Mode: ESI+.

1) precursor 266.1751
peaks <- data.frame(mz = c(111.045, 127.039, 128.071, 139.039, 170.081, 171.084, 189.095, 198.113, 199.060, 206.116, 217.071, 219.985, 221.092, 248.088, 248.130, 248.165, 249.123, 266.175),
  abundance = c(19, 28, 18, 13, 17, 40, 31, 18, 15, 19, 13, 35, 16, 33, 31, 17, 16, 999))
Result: Tentative composition C15H24NO3+. Observed at 82 s.

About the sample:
Source given for the study: Ocean Environmental Samples
Instrument: Q Exactive
Study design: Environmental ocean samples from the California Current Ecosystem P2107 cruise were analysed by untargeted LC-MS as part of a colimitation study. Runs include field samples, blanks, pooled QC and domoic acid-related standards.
Method: Q Exactive
Project: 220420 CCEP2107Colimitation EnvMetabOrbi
